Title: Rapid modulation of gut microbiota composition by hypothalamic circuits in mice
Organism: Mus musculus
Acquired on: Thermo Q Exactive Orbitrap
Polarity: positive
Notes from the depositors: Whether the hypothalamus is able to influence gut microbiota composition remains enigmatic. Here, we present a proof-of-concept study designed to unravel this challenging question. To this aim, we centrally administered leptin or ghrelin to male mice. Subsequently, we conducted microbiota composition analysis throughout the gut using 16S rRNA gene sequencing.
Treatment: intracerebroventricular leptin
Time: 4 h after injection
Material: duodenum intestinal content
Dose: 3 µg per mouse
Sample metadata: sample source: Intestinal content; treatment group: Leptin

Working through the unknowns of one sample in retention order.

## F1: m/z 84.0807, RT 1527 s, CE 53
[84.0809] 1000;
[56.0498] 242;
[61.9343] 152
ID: Mass differences fit C2H4 to 56.0498. Ion C5H10N+, likely [M+H]+ of C5H9N; structure open. (p = 0.74) The spectrum may be mixed.
Chance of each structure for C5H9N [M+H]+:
  0.08 Pentanenitrile, CCCCC#N
  0.06 2-Methylbutyronitrile, CCC(C)C#N
  0.86 other

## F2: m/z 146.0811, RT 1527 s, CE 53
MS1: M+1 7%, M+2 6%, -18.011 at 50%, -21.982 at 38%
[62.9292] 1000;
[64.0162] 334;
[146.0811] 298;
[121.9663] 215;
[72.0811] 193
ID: Mass differences fit C2H2O3 to 72.0811. Ion C6H12NO3+, likely [M+H]+ of C6H11NO3; structure open. Much of the strong signal is not assigned to this ion.

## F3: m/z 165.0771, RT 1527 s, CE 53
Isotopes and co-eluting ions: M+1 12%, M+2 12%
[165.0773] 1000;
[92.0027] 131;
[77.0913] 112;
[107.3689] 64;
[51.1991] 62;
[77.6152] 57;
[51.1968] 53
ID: The ion is C7H9N4O+. A better scan would help confirm this.

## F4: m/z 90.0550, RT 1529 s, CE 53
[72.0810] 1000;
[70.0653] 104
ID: The ion is C3H8NO2+. Much of the strong signal is not assigned to this ion. The spectrum may be mixed.

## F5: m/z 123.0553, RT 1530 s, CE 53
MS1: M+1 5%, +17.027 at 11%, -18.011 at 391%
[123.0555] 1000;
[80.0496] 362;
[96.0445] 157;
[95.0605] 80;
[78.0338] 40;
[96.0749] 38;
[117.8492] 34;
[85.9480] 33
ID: Mass differences fit HCN to 96.0445, CO to 95.0605, HNCO to 80.0496, CH3NO to 78.0338. [M+H]+ of C6H6N2O; best candidate, uncertain: Nicotinamide, NC(=O)c1cccnc1. (p = 0.61).
Chance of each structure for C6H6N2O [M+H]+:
  0.61 Nicotinamide, NC(=O)c1cccnc1
  0.39 other

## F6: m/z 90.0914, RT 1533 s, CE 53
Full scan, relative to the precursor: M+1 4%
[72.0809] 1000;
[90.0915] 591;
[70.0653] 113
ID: Mass differences fit H2O to 72.0809. Likely Dimethylethanolamine, CN(C)CCO (C4H11NO, [M+H]+). Likely class: Organonitrogen compounds. (p = 0.77).
Chance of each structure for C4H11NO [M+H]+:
  0.77 Dimethylethanolamine, CN(C)CCO
  0.23 other

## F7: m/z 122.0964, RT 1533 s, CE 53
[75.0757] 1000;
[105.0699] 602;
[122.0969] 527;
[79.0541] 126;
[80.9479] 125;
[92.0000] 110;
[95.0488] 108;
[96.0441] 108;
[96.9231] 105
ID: Mass differences fit NH3 to 105.0699. The ion is C8H12N+. A better scan would help confirm this. Much of the strong signal is not assigned to this ion. The spectrum may be mixed.

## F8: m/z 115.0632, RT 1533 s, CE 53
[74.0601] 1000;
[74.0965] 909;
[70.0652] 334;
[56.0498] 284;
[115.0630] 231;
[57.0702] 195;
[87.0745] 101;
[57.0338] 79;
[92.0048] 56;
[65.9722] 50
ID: Fragments with one fitting formula: 74.0601 C3H8NO+, 70.0652 C4H8N+, 57.0702 C4H9+, 57.0338 C3H5O+, 56.0498 C3H6N+. Possible markers: 70.0652 (proline immonium). The spectrum may be mixed.

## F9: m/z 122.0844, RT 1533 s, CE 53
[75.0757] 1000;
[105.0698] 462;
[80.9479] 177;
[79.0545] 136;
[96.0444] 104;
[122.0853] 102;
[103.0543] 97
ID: Fragments with one fitting formula: 79.0545 C6H7+. The spectrum may be mixed.

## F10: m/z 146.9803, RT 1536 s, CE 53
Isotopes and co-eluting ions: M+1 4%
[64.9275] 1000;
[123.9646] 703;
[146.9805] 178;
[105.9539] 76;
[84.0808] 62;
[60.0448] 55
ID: Likely inorganic or metal-containing ion. (p = 0.80)

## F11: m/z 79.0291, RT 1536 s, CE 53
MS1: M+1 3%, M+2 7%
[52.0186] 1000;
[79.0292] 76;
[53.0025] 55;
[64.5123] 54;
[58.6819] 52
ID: Mass differences fit HCN to 52.0186. Ion C4H3N2+, likely [M+H]+ of C4H2N2; structure open. (p = 0.84)

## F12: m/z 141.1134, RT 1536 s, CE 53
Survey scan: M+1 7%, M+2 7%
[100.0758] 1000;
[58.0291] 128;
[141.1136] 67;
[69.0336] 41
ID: The ion is C6H13N4+.

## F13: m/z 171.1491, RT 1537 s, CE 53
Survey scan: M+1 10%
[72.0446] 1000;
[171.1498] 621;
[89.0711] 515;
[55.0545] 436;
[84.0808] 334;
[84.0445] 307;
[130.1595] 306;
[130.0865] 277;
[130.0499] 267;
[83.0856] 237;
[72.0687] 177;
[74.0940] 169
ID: Assigned ions: 89.0711 C3H9N2O+, 72.0446 C3H6NO+. [M+H]+ of C9H18N2O; best candidate, uncertain: 3-Cyclohexyl-1,1-dimethylurea, CN(C)C(=O)NC1CCCCC1. (p = 0.61).
Chance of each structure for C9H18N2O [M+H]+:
  0.61 3-Cyclohexyl-1,1-dimethylurea, CN(C)C(=O)NC1CCCCC1
  0.10 N,N,4,4,6-pentamethyl-5,6-dihydro-1,3-oxazin-2-amine, CC1CC(C)(C)N=C(N(C)C)O1
  0.29 other

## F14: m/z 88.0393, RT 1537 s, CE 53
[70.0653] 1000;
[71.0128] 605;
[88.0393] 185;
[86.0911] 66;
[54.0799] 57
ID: Mass differences fit NH3 to 71.0128. The ion is C3H6NO2+. The spectrum may be mixed.

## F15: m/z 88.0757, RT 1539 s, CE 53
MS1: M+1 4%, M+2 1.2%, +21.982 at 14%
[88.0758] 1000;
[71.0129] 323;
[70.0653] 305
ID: Mass differences fit H2O to 70.0653. Ion C4H10NO+, likely [M+H]+ of C4H9NO; structure open.

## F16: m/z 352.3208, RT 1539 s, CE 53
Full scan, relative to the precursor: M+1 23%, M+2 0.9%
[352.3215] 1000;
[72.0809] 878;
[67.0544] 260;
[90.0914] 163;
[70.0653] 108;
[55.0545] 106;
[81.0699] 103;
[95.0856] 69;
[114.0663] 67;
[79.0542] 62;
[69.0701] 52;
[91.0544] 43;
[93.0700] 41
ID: [M+H]+ of C22H41NO2; a weak lead is 2-(dimethylamino)ethyl (9Z,12Z)-octadeca-9,12-dienoate, CCCCCC=CCC=CCCCCCCCC(=O)OCCN(C)C or something close to it. (p = 0.56).
Chance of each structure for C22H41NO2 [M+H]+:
  0.56 2-(dimethylamino)ethyl (9Z,12Z)-octadeca-9,12-dienoate, CCCCCC=CCC=CCCCCCCCC(=O)OCCN(C)C
  0.05 N-(1-hydroxybutan-2-yl)octadeca-9,12-dienamide, CCCCCC=CCC=CCCCCCCCC(=O)NC(CC)CO
  0.39 other

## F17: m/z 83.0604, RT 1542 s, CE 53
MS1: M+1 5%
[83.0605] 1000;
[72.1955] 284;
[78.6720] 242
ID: The ion is C4H7N2+. A better scan would help confirm this.

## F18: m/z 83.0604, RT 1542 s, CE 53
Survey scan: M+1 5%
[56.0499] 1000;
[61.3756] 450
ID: Mass differences fit HCN to 56.0499. Ion C4H7N2+, likely [M+H]+ of C4H6N2; structure open. A better scan would help confirm this. (p = 0.89).
Chance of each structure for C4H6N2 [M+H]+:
  0.34 Fomepizole, Cc1cn[nH]c1
  0.06 4-methylimidazole, Cc1cnc[nH]1
  0.03 1-Methylimidazole, Cn1ccnc1
  0.57 other

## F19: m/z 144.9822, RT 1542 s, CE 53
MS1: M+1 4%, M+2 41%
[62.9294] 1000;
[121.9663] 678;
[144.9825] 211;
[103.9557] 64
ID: Likely inorganic or metal-containing ion. (p = 0.80)
